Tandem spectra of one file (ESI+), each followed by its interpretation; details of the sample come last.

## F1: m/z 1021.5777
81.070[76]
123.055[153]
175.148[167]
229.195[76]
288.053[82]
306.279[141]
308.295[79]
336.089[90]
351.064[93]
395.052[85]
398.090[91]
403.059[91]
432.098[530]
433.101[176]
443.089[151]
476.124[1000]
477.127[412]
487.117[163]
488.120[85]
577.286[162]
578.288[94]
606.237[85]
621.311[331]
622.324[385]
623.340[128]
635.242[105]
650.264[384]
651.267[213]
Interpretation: Low-mass fragments fit 123.055 C6H7N2O+, 81.070 C6H9+. No confident formula. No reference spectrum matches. Retention time: 9.3 min.

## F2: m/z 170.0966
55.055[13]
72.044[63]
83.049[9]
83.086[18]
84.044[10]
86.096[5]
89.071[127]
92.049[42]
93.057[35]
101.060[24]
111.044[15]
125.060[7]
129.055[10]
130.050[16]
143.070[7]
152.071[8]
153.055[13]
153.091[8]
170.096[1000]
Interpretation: Ion formula C12H12N+; adduct and structure open. Retention time: 9.3 min.

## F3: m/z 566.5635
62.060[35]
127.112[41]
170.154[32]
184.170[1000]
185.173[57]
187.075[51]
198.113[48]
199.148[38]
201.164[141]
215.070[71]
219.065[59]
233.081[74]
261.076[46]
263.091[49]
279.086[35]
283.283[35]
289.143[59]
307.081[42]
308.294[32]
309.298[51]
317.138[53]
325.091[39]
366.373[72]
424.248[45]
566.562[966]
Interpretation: Ion formula probably C35H72N3O2+. Retention time: 9.3 min.
Peak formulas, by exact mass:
566.562 C35H72N3O2+ (precursor)
366.373 C24H48NO+
201.164 C15H21+
184.170 C11H22NO+
127.112 C8H15O+

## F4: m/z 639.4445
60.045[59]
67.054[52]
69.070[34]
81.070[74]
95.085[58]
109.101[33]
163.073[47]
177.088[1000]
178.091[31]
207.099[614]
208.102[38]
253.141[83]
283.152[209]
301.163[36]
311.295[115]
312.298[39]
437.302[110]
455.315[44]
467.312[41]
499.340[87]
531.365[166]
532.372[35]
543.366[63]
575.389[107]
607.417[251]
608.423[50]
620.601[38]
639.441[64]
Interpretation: Losses from the precursor: CH4O to 607.417. Low-mass fragments fit 95.085 C7H11+, 81.070 C6H9+, 67.054 C5H7+, 60.045 C2H6NO+. No confident formula. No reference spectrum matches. Retention time: 9.3 min.

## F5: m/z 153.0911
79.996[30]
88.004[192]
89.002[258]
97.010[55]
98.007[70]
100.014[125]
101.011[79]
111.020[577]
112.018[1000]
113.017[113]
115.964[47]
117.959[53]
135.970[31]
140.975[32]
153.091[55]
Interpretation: Ion formula C9H13O2+; adduct and structure open. This scan alone may not settle the call. Much of the strong signal is not assigned to this ion. Retention time: 9.3 min.

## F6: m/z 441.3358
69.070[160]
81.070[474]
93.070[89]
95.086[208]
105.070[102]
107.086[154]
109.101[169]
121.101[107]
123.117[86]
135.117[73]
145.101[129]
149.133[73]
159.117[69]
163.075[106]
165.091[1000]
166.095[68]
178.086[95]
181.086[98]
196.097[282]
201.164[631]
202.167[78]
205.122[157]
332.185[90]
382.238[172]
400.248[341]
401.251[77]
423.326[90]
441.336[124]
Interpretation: [M+H]+ of C29H44O3; a weak lead is Vatiquinone, CC(C)=CCCC(C)=CCCC(C)=CCCC(C)(O)CCC1=C(C)C(=O)C(C)=C(C)C1=O or something close to it. Class: Prenol lipids. Retention time: 9.4 min.
Possible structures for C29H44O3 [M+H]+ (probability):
0.42 Vatiquinone, CC(C)=CCCC(C)=CCCC(C)=CCCC(C)(O)CCC1=C(C)C(=O)C(C)=C(C)C1=O
0.06 13'-hydroxy-alpha-tocotrienol, CC(=CCCC(C)=CCCC(C)=CCCC1(C)CCc2c(C)c(O)c(C)c(C)c2O1)CO
0.06 CC(C)=CCCC(C)=CCCC(C)=CCCC1(C)CCc2c(CO)c(O)c(C)c(C)c2O1
0.46 not listed
Peak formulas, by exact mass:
441.336 C29H45O3+ (precursor)
423.326 C29H43O2+ loss of H2O
205.122 C13H17O2+
201.164 C15H21+
181.086 C10H13O3+
165.091 C10H13O2+
163.075 C10H11O2+
159.117 C12H15+
149.133 C11H17+
145.101 C11H13+
135.117 C10H15+
123.117 C9H15+
121.101 C9H13+
109.101 C8H13+
107.086 C8H11+
105.070 C8H9+
95.086 C7H11+
93.070 C7H9+
81.070 C6H9+
69.070 C5H9+

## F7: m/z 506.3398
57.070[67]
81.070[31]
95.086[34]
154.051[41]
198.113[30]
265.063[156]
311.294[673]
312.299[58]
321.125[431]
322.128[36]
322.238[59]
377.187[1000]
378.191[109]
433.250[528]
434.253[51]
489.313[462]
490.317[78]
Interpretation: Ion formula probably C29H49NO4P+. Retention time: 9.4 min.
Peak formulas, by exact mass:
489.313 C29H46O4P+ loss of NH3
433.250 C25H38O4P+ loss of C4H11N
377.187 C21H30O4P+
321.125 C17H22O4P+
265.063 C13H14O4P+
57.070 C4H9+

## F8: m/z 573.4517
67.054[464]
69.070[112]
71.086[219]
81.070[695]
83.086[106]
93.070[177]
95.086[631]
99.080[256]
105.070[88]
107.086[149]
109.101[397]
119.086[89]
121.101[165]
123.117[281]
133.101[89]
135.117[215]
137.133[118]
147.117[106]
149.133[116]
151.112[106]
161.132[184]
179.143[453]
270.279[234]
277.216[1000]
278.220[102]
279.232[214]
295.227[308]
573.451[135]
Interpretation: Ion formula probably C36H61O5+. Retention time: 9.4 min.
Peak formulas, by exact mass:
573.451 C36H61O5+ (precursor)
295.227 C18H31O3+
279.232 C18H31O2+
277.216 C18H29O2+
179.143 C12H19O+
161.132 C12H17+
151.112 C10H15O+
149.133 C11H17+
147.117 C11H15+
137.133 C10H17+
135.117 C10H15+
133.101 C10H13+
123.117 C9H15+
121.101 C9H13+
119.086 C9H11+
109.101 C8H13+
107.086 C8H11+
105.070 C8H9+
99.080 C6H11O+
95.086 C7H11+
93.070 C7H9+
83.086 C6H11+
81.070 C6H9+
71.086 C5H11+
69.070 C5H9+
67.054 C5H7+

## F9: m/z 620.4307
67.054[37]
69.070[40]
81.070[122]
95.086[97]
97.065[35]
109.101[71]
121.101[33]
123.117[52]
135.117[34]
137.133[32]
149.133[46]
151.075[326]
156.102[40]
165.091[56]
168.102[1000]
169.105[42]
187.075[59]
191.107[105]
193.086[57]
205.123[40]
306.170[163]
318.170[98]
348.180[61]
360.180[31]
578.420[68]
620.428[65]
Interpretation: Ion formula probably C39H58NO5+. Retention time: 9.4 min.
Peak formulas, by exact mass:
620.428 C39H58NO5+ (precursor)
578.420 C37H56NO4+ loss of C2H2O
348.180 C19H26NO5+
318.170 C18H24NO4+
306.170 C17H24NO4+
205.123 C13H17O2+
193.086 C11H13O3+
191.107 C12H15O2+
187.075 C12H11O2+
168.102 C9H14NO2+
165.091 C10H13O2+
151.075 C9H11O2+
149.133 C11H17+
123.117 C9H15+
109.101 C8H13+
95.086 C7H11+
81.070 C6H9+
69.070 C5H9+

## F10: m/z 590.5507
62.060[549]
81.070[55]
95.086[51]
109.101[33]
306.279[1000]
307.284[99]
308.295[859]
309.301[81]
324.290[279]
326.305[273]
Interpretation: Likely formula C38H71NO3 ([M+H]+, ion C38H72NO3+). Retention time: 9.4 min.
Peak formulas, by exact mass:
326.305 C20H40NO2+
324.290 C20H38NO2+
308.295 C20H38NO+
306.279 C20H36NO+
95.086 C7H11+
81.070 C6H9+
62.060 C2H8NO+

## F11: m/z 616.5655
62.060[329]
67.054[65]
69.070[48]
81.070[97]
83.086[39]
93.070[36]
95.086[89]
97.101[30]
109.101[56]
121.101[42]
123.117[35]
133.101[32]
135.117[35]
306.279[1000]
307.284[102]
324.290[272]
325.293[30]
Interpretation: Ion formula probably C40H74NO3+. Retention time: 9.5 min.
Possible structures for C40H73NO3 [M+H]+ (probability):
0.11 CCCCCC=CCC=CCCCCCCCC(=O)NCCOC(=O)CCCCCCCCCC=CCCCCCCCC (in silico)
0.89 not listed
Peak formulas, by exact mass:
324.290 C20H38NO2+
306.279 C20H36NO+
121.101 C9H13+
109.101 C8H13+
95.086 C7H11+
81.070 C6H9+
69.070 C5H9+
67.054 C5H7+
62.060 C2H8NO+

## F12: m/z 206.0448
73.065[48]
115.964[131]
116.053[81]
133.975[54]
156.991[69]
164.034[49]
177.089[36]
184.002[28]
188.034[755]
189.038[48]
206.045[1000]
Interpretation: Ion formula probably C10H8NO4+. Retention time: 9.5 min.
Peak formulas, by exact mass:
206.045 C10H8NO4+ (precursor)
188.034 C10H6NO3+ loss of H2O
164.034 C8H6NO3+ loss of C2H2O

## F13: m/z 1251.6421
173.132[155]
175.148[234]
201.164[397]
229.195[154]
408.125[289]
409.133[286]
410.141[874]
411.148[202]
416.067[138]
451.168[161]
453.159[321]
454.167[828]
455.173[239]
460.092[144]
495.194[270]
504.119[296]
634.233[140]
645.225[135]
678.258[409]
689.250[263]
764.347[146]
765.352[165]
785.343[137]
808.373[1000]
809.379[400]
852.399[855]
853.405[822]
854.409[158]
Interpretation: Low-mass fragments fit 173.132 C13H17+. No confident formula. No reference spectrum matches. Retention time: 9.5 min.

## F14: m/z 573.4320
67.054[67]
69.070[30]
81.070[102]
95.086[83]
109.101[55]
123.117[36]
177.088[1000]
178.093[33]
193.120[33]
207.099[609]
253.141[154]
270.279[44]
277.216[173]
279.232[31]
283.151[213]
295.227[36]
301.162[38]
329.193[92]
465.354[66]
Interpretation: Low-mass fragments fit 109.101 C8H13+, 95.086 C7H11+, 81.070 C6H9+, 67.054 C5H7+. No confident formula. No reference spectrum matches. Retention time: 9.5 min.

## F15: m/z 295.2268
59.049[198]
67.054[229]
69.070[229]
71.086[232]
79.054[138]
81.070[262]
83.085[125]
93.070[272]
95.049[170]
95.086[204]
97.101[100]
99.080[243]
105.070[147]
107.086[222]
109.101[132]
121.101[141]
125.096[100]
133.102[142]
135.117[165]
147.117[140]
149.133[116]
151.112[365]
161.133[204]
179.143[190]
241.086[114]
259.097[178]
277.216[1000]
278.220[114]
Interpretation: A weak lead: FA 18:3;O, C18H30O3, [M+H]+. Retention time: 9.6 min.
Peak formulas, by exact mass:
277.216 C18H29O2+ loss of H2O
179.143 C12H19O+
161.133 C12H17+
151.112 C10H15O+
149.133 C11H17+
147.117 C11H15+
135.117 C10H15+
133.102 C10H13+
125.096 C8H13O+
121.101 C9H13+
109.101 C8H13+
107.086 C8H11+
105.070 C8H9+
99.080 C6H11O+
97.101 C7H13+
95.086 C7H11+
95.049 C6H7O+
93.070 C7H9+
83.085 C6H11+
81.070 C6H9+
79.054 C6H7+
71.086 C5H11+
69.070 C5H9+
67.054 C5H7+
59.049 C3H7O+

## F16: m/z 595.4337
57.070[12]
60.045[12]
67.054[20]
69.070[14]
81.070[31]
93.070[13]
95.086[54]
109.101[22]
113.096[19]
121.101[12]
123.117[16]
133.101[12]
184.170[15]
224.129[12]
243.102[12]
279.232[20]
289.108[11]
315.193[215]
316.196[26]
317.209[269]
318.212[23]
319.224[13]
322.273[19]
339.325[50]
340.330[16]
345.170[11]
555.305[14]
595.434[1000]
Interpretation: Ion formula probably C36H60NaO5+. Retention time: 9.6 min.
Peak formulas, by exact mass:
595.434 C36H60NaO5+ (precursor)
339.325 C22H43O2+
319.224 C18H32NaO3+
317.209 C18H30NaO3+
315.193 C18H28NaO3+
279.232 C18H31O2+
243.102 C15H15O3+
133.101 C10H13+
123.117 C9H15+
121.101 C9H13+
113.096 C7H13O+
109.101 C8H13+
95.086 C7H11+
93.070 C7H9+
81.070 C6H9+
69.070 C5H9+
67.054 C5H7+
57.070 C4H9+

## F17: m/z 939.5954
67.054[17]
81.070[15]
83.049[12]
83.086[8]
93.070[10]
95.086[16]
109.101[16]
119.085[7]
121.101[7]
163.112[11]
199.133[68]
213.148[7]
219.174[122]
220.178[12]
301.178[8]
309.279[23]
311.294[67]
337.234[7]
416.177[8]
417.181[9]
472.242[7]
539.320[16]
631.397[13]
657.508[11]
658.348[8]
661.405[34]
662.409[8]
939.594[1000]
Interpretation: [M+Na]+ of C56H84O10; best candidate, uncertain: CC(C)(C)c1cc(CCC(=O)OCC(CO)(COC(=O)CCc2cc(C(C)(C)C)c(O)c(C(C)(C)C)c2)COC(=O)CCc2cc(C(C)(C)C)c(O)c(C(C)(C)C)c2)cc(C(C)(C)C)c1O. Retention time: 9.6 min.
Possible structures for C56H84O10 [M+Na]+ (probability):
0.54 CC(C)(C)c1cc(CCC(=O)OCC(CO)(COC(=O)CCc2cc(C(C)(C)C)c(O)c(C(C)(C)C)c2)COC(=O)CCc2cc(C(C)(C)C)c(O)c(C(C)(C)C)c2)cc(C(C)(C)C)c1O
0.46 not listed
Peak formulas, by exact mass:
939.594 C56H84NaO10+ (precursor)
631.397 C38H56NaO6+
539.320 C27H48NaO9+
417.181 C28H26NaO2+
337.234 C18H34NaO4+
311.294 C20H39O2+
309.279 C20H37O2+
301.178 C17H26NaO3+
219.174 C15H23O+
213.148 C12H21O3+
199.133 C11H19O3+
163.112 C11H15O+
121.101 C9H13+
119.085 C9H11+
109.101 C8H13+
95.086 C7H11+
93.070 C7H9+
83.086 C6H11+
83.049 C5H7O+
81.070 C6H9+
67.054 C5H7+

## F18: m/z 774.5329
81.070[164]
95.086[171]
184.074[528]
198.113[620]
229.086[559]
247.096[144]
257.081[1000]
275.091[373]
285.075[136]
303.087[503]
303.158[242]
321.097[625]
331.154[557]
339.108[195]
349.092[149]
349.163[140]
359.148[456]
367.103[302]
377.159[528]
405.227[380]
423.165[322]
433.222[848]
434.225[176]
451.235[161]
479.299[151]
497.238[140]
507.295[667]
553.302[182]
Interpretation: Low-mass fragments fit 95.086 C7H11+, 81.070 C6H9+. No confident formula. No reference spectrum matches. Retention time: 9.6 min.

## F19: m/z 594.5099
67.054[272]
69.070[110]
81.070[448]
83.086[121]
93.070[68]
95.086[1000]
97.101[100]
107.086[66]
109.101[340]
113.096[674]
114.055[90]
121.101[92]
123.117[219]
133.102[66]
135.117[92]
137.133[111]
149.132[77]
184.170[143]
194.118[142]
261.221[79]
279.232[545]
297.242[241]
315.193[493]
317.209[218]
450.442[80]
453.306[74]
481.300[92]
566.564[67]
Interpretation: A weak lead: FA 36:4;O3, C36H64O5, [M+NH4]+. Retention time: 9.6 min.
Peak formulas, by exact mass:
297.242 C18H33O3+
279.232 C18H31O2+
261.221 C18H29O+
194.118 C11H16NO2+
184.170 C11H22NO+
149.132 C11H17+
137.133 C10H17+
135.117 C10H15+
133.102 C10H13+
123.117 C9H15+
121.101 C9H13+
113.096 C7H13O+
109.101 C8H13+
107.086 C8H11+
97.101 C7H13+
95.086 C7H11+
93.070 C7H9+
83.086 C6H11+
81.070 C6H9+
69.070 C5H9+
67.054 C5H7+

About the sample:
Source: Alternaria
Acquired on: Q Exactive
Study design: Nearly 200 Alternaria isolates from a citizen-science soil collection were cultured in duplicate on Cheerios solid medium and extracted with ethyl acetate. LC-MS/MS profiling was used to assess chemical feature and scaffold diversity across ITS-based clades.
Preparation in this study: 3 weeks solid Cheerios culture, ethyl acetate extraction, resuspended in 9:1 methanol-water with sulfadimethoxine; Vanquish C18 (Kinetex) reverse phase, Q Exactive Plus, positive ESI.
Extract: ethyl acetate
Time: 3 weeks
Method: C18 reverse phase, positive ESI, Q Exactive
Material: fungal culture extract
Project: Chemical and Genetic Fungal Diversity
Keywords: LCMS, ALTERNARIA
Repository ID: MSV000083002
